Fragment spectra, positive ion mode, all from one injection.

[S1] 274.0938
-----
84.0449 = 28% = C4H6NO+ (loss of C7H10O6)
95.0614 = 26%
97.0288 = 82% = C5H5O2+ (loss of C6H11NO5)
114.0547 = 70% = C5H8NO2+ (loss of C6H8O5)
129.0664 = 76%
130.0496 = 95% = C5H8NO3+ (loss of C6H8O4)
142.0490 = 42% = C6H8NO3+ (loss of C5H8O4)
154.0497 = 60% = C7H8NO3+ (loss of C4H8O4)
164.0706 = 90% = C9H10NO2+ (loss of C2H6O5)
192.0662 = 100% = C10H10NO3+ (loss of CH6O4)
195.0769 = 77%
213.0872 = 78%
238.0715 = 48% = C11H12NO5+ (loss of 2 H2O)
255.0978 = 28%
-----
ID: Ion C11H16NO7+, likely [M+H]+ of C11H15NO7; structure open. Eluted at 0.4 min.
Possible structures for C11H17NO8 [M+H-H2O]+ (probability): O=C(O)C1CCC(=O)N1CC1(O)OCC(O)C(O)C1O, p=0.08; N-Fructosyl pyroglutamate, O=C(O)C1CCC(=O)N1CC1(O)OC(CO)C(O)C1O, p=0.07; not listed, p=0.85

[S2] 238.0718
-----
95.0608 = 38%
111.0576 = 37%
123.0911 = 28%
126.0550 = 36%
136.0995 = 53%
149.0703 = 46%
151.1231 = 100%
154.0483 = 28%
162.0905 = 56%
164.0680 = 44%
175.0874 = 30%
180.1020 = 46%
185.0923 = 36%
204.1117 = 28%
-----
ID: Fragments with one fitting formula: 123.0911 C7H11N2+, 95.0608 C5H7N2+. Eluted at 0.5 min.

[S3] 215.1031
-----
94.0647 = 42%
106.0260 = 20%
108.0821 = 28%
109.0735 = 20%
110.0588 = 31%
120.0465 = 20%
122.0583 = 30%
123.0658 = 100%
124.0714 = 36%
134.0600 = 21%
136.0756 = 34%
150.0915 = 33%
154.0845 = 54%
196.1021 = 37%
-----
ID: Tentative composition C9H15N2O4+. Eluted at 0.5 min.

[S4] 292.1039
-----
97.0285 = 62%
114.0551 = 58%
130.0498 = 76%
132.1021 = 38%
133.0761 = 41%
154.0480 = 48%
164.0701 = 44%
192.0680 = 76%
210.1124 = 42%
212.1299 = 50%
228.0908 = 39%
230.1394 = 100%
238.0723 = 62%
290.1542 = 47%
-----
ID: Tentative composition C11H18NO8+. This scan alone may not settle the call. Eluted at 0.6 min.

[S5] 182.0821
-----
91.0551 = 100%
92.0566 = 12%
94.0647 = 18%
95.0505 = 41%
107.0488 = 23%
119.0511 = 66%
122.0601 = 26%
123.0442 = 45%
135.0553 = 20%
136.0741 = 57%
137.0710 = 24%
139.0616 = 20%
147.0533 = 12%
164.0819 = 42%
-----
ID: Tentative composition C9H12NO3+. This scan alone may not settle the call. Eluted at 0.6 min.

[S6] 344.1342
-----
119.0490 = 32% = C8H7O+
123.0435 = 65% = C7H7O2+
136.0750 = 70% = C8H10NO+
147.0441 = 34% = C9H7O2+ (loss of C6H15NO6)
148.0751 = 81% = C9H10NO+ (loss of C6H12O7)
160.0751 = 20% = C10H10NO+ (loss of C5H12O7)
161.0679 = 29%
165.0544 = 49% = C9H9O3+ (loss of C6H13NO5)
178.0855 = 20% = C10H12NO2+ (loss of C5H10O6)
182.0812 = 19% = C9H12NO3+ (loss of C6H10O5)
262.1072 = 26% = C14H16NO4+ (loss of CH6O4)
280.1181 = 100% = C14H18NO5+ (loss of CH2O2 + H2O)
308.1130 = 56% = C15H18NO6+ (loss of 2 H2O)
326.1242 = 39% = C15H20NO7+ (loss of H2O)
-----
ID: [M+H]+ of C15H21NO8; probably N-Fructosyl tyrosine, O=C(O)C(Cc1ccc(O)cc1)NCC1(O)OC(CO)C(O)C1O or a near isomer. Likely class: Carboxylic acids and derivatives. Eluted at 0.7 min.
Possible structures for C15H21NO8 [M+H]+ (probability): N-(1-deoxy-fructopyranos-1-yl)-tyrosine betaine, O=C(O)C(Cc1ccc(O)cc1)NCC1(O)OCC(O)C(O)C1O, p=0.16; N-Fructosyl tyrosine, O=C(O)C(Cc1ccc(O)cc1)NCC1(O)OC(CO)C(O)C1O, p=0.16; O=C(O)C(Cc1ccc(O)cc1)NCC(=O)C(O)C(O)C(O)CO, p=0.04; not listed, p=0.64

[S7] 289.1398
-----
137.0708 = 31% = C7H9N2O+ (loss of C5H12O5)
149.0696 = 35% = C8H9N2O+ (loss of C4H12O5)
151.0886 = 28%
161.0693 = 28%
162.0786 = 29% = C9H10N2O+•
163.0845 = 32%
180.0891 = 36% = C9H12N2O2+•
181.0988 = 42%
193.0961 = 100% = C10H13N2O2+ (loss of C2H8O4)
211.1086 = 66% = C10H15N2O3+ (loss of C2H6O3)
253.1184 = 23% = C12H17N2O4+ (loss of 2 H2O)
269.1484 = 24%
271.1274 = 25% = C12H19N2O5+ (loss of H2O)
287.1631 = 26%
-----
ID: [M+H]+ of C12H20N2O6; a weak lead is 1-[5-(3,4-dihydroxybutyl)pyrazin-2-yl]butane-1,2,3,4-tetrol, OCC(O)CCc1cnc(C(O)C(O)C(O)CO)cn1 or something close to it. Likely class: Diazines. Eluted at 0.7 min.

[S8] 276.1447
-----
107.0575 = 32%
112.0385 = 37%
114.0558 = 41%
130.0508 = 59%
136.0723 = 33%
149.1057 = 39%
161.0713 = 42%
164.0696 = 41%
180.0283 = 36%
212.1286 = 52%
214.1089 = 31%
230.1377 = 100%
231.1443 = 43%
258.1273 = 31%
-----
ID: Tentative composition C12H22NO6+. Eluted at 0.8 min.

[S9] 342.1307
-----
130.0492 = 100% = C5H8NO3+
150.0529 = 13%
160.0388 = 16% = C9H6NO2+ (loss of C5H14N2O5)
174.0569 = 16%
192.0654 = 35% = C10H10NO3+ (loss of C4H10N2O4)
201.0666 = 13% = C11H9N2O2+ (loss of C3H11NO5)
202.0490 = 14% = C11H8NO3+ (loss of C3H12N2O4)
204.0670 = 14%
220.0615 = 30% = C11H10NO4+ (loss of C3H10N2O3)
222.0759 = 16% = C11H12NO4+ (loss of C3H8N2O3)
237.0879 = 53% = C11H13N2O4+ (loss of C3H7NO3)
248.0552 = 42% = C12H10NO5+ (loss of C2H10N2O2)
265.0811 = 43% = C12H13N2O5+ (loss of C2H7NO2)
290.0642 = 20%
-----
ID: Ion C14H20N3O7+, likely [M+NH4]+ of C14H16N2O7; structure open. Eluted at 0.8 min.

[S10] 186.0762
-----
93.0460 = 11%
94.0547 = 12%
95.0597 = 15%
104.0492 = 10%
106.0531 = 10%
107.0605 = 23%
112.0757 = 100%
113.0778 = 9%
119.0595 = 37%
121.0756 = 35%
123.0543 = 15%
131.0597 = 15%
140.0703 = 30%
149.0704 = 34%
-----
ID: Ion C8H12NO4+, likely [M+H]+ of C8H11NO4; structure open. Some main peaks are unassigned, so the spectrum may be mixed. Eluted at 0.8 min.

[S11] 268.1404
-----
94.0281 = 16% = C5H4NO+ (loss of C6H14N4O2)
97.0759 = 14% = C5H9N2+ (loss of C6H9N3O3)
114.1017 = 45% = C5H12N3+ (loss of C6H6N2O3)
120.0801 = 13% = C8H10N+ (loss of C3H8N4O3)
140.0690 = 17% = C5H8N4O+•
147.0901 = 30%
161.1057 = 14%
177.1025 = 13% = C10H13N2O+ (loss of CH5N3O2)
179.1185 = 22% = C10H15N2O+ (loss of CH3N3O2)
190.0985 = 39% = C10H12N3O+ (loss of CH6N2O2)
191.0814 = 100% = C10H11N2O2+ (loss of CH7N3O)
192.0854 = 25%
233.0912 = 15%
234.0863 = 29%
-----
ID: Ion C11H18N5O3+, likely [M+H]+ of C11H17N5O3; structure open. This scan alone may not settle the call. Eluted at 0.8 min.

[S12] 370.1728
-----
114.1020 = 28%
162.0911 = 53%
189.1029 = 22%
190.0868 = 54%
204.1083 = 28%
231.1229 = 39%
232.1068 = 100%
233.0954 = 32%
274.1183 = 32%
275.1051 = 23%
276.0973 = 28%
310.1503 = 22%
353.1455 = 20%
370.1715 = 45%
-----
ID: Mass differences fit NH3 to 353.1455, C2H4O2 to 310.1503. Candidate ion formulas, none certain: C18H25N3NaO4+, score 0.09. Eluted at 0.9 min.

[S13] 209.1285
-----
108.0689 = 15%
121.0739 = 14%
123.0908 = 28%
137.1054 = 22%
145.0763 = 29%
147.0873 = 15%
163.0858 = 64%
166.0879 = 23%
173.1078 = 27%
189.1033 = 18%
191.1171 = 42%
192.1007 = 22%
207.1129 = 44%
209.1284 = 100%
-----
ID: The ion is C11H17N2O2+. Eluted at 0.9 min.

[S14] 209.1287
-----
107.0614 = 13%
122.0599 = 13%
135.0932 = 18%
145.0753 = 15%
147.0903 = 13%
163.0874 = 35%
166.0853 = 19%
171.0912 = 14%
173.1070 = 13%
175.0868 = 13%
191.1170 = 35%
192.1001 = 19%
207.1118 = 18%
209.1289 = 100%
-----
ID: The ion is C11H17N2O2+. Eluted at 0.9 min.

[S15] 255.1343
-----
110.0589 = 21% = C6H8NO+ (loss of C6H11NO3)
120.0817 = 27% = C8H10N+ (loss of C4H9NO4)
131.0714 = 31% = C6H11O3+ (loss of C6H8N2O)
132.0788 = 21%
145.0765 = 22% = C9H9N2+ (loss of C3H10O4)
146.0960 = 100% = C10H12N+ (loss of C2H7NO4)
147.0944 = 22%
165.1025 = 20% = C9H13N2O+ (loss of C3H6O3)
171.0906 = 24% = C11H11N2+ (loss of CH8O4)
174.0896 = 24%
192.1015 = 92% = C11H14NO2+ (loss of CH5NO2)
219.1117 = 21% = C12H15N2O2+ (loss of 2 H2O)
235.1066 = 23%
237.1221 = 25% = C12H17N2O3+ (loss of H2O)
-----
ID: Ion C12H19N2O4+, likely [M+H]+ of C12H18N2O4; structure open. Eluted at 1.0 min.

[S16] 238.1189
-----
108.0699 = 10%
109.0756 = 9% = C6H9N2+ (loss of C5H7NO3)
110.0587 = 9%
119.0592 = 15% = C7H7N2+ (loss of C4H9NO3)
121.0779 = 17%
133.0762 = 11% = C8H9N2+ (loss of C3H7NO3)
147.0914 = 49% = C9H11N2+ (loss of C2H5NO3)
175.0865 = 100% = C10H11N2O+ (loss of CH5NO2)
176.0893 = 13%
192.1120 = 10% = C10H14N3O+ (loss of CH2O2)
193.0968 = 19% = C10H13N2O2+ (loss of CH3NO)
221.0917 = 82% = C11H13N2O3+ (loss of NH3)
222.0952 = 11%
238.1178 = 10% = precursor
-----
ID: Ion C11H16N3O3+, likely [M+H]+ of C11H15N3O3; structure open. This scan alone may not settle the call. Eluted at 1.0 min.

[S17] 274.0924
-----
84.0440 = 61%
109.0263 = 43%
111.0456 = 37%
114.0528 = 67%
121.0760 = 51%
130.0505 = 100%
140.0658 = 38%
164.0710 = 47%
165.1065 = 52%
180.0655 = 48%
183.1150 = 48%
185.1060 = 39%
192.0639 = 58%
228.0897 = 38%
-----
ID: Tentative composition C11H16NO7+. This scan alone may not settle the call. Eluted at 1.0 min.

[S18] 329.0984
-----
162.0555 = 20% = C9H8NO2+ (loss of C4H9NO6)
178.0505 = 13% = C9H8NO3+ (loss of C4H9NO5)
180.0665 = 16% = C9H10NO3+ (loss of C4H7NO5)
196.0618 = 12% = C9H10NO4+ (loss of C4H7NO4)
208.0610 = 26% = C10H10NO4+ (loss of C3H7NO4)
224.0550 = 100% = C10H10NO5+ (loss of C3H7NO3)
226.0697 = 12% = C10H12NO5+ (loss of C3H5NO3)
248.0558 = 11% = C12H10NO5+ (loss of CH7NO3)
251.0644 = 26% = C11H11N2O5+ (loss of C2H6O3)
252.0506 = 66% = C11H10NO6+ (loss of C2H7NO2)
253.0546 = 11%
266.0659 = 25% = C12H12NO6+ (loss of CH5NO2)
276.0492 = 33% = C13H10NO6+ (loss of 2 H2O + NH3)
294.0608 = 24% = C13H12NO7+ (loss of H2O + NH3)
-----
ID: Ion C13H17N2O8+, likely [M+H]+ of C13H16N2O8; structure open. Eluted at 1.1 min.

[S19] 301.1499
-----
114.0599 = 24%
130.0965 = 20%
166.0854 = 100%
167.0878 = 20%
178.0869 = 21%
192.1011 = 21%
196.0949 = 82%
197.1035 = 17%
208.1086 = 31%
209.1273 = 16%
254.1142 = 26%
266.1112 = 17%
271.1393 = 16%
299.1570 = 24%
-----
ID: Mass differences fit CH2O to 271.1393, H2O + NH3 to 266.1112. Fragments with one fitting formula: 130.0965 C5H12N3O+. Eluted at 1.2 min.

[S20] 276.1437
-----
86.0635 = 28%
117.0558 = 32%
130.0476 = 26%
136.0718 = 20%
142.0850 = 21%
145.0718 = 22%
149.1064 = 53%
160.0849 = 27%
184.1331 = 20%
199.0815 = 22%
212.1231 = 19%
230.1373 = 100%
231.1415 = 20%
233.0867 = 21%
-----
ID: Tentative composition C12H22NO6+. This scan alone may not settle the call. Eluted at 1.2 min.

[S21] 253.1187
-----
95.0601 = 24% = C5H7N2+ (loss of C7H10O4)
122.0615 = 25%
124.0689 = 24%
137.1071 = 32% = C8H13N2+ (loss of C4H4O4)
151.0873 = 24% = C8H11N2O+ (loss of C4H6O3)
165.1045 = 25%
165.1390 = 28% = C10H17N2+ (loss of C2O4)
175.0863 = 37% = C10H11N2O+ (loss of C2H6O3)
182.0781 = 26%
191.1175 = 23% = C11H15N2O+ (loss of CH2O3)
207.1115 = 25% = C11H15N2O2+ (loss of CH2O2)
221.1231 = 23%
251.1381 = 40%
253.1193 = 100% = precursor
-----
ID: Tentative composition C12H17N2O4+. Eluted at 1.2 min.
Possible structures for C12H16N2O4 [M+H]+ (probability): 3-ethyl-2,5-pyrazinedipropanoic acid, CCc1nc(CCC(=O)O)cnc1CCC(=O)O, p=0.18; not listed, p=0.82

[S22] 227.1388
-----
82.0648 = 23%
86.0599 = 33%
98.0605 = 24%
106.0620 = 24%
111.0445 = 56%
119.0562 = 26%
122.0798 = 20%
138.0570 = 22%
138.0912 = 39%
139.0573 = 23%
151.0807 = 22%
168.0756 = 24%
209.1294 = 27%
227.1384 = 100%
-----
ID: Tentative composition C11H19N2O3+. Eluted at 1.2 min.

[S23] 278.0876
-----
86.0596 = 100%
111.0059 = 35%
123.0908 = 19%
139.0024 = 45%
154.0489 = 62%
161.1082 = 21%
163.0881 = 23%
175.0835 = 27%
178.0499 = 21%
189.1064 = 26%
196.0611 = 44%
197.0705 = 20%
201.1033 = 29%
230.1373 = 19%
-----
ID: Fragments with one fitting formula: 86.0596 C4H8NO+. Candidate ion formulas, none certain: C10H16NO8+, score 0.14. Eluted at 1.2 min.

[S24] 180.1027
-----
94.0677 = 12%
109.0502 = 16%
110.0606 = 12% = C6H8NO+ (loss of C4H6O)
118.0621 = 19%
119.0747 = 29%
122.0646 = 15%
132.0438 = 12% = C8H6NO+ (loss of C2H8O)
133.0511 = 95% = C8H7NO+•
134.0576 = 13%
134.0963 = 25% = C9H12N+ (loss of CH2O2)
146.0584 = 12%
147.0691 = 27%
162.0917 = 22% = C10H12NO+ (loss of H2O)
180.1015 = 100% = precursor
-----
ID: Ion C10H14NO2+, likely [M+H]+ of C10H13NO2; structure open. This scan alone may not settle the call. Eluted at 1.3 min.

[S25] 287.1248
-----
121.0781 = 23%
122.0610 = 22% = C7H8NO+ (loss of C5H11NO5)
124.0702 = 26%
131.0627 = 52%
132.0669 = 61% = C8H8N2+•
133.0750 = 52% = C8H9N2+ (loss of C4H10O6)
135.0911 = 30% = C8H11N2+ (loss of C4H8O6)
145.0737 = 55%
147.0925 = 22% = C9H11N2+ (loss of C3H8O6)
161.0696 = 100% = C9H9N2O+ (loss of C3H10O5)
163.0843 = 23%
173.0701 = 34% = C10H9N2O+ (loss of C2H10O5)
191.0792 = 54%
269.1520 = 39%
-----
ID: Tentative composition C12H19N2O6+. Eluted at 1.3 min.

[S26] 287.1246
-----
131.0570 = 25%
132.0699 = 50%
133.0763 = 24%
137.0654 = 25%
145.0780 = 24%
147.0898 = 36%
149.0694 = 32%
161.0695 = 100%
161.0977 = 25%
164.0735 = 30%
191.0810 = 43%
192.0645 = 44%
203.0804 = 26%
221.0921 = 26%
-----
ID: The ion is C12H19N2O6+. This scan alone may not settle the call. Eluted at 1.3 min.

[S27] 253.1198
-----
144.0667 = 36%
145.0755 = 100% = C9H9N2+ (loss of C3H8O4)
146.0832 = 46% = C9H10N2+•
157.0749 = 61% = C10H9N2+ (loss of C2H8O4)
158.0849 = 34% = C10H10N2+•
159.0898 = 35%
161.0692 = 61%
171.0913 = 36% = C11H11N2+ (loss of CH6O4)
174.0791 = 66% = C10H10N2O+•
175.0857 = 36% = C10H11N2O+ (loss of C2H6O3)
189.1024 = 60% = C11H13N2O+ (loss of CH2O2 + H2O)
207.1154 = 43%
217.0964 = 30% = C12H13N2O2+ (loss of 2 H2O)
217.1349 = 30%
-----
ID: Tentative composition C12H17N2O4+. This ion alone may not settle the call. Eluted at 1.3 min.

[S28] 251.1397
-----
133.0755 = 12% = C8H9N2+ (loss of C5H10O3)
145.0775 = 17%
159.0912 = 42% = C10H11N2+ (loss of C3H8O3)
160.0952 = 15%
161.1050 = 15%
174.0785 = 14% = C10H10N2O+•
175.0881 = 9%
187.0864 = 17% = C11H11N2O+ (loss of C2H8O2)
190.0963 = 17%
205.0964 = 61% = C11H13N2O2+ (loss of C2H6O)
207.1192 = 18%
217.1268 = 12%
233.1282 = 34% = C13H17N2O2+ (loss of H2O)
251.1395 = 100% = precursor
-----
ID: Ion C13H19N2O3+, likely [M+H]+ of C13H18N2O3; structure open. Eluted at 1.3 min.

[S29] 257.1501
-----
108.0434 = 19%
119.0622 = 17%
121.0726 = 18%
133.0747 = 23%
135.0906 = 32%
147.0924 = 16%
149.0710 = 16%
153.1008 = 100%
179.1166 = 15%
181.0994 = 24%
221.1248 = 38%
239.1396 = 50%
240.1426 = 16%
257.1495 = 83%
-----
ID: Tentative composition C12H21N2O4+. This scan alone may not settle the call. Eluted at 1.4 min.

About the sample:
Sample origin: Solanum tuberosum
Instrument: maXis Impact
Study design: Metabolites of potato tubers were profiled by C18 LC-MS/MS in positive mode. Six potato types with white, red or purple flesh were compared after six processing methods (raw, baked, fried, chipped, microwaved, steamed), with three replicates each.
Material: potato tuber
Flesh color: Purple
Strain: All Blue
Method: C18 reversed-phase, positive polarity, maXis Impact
Treatment: Chips
Dataset: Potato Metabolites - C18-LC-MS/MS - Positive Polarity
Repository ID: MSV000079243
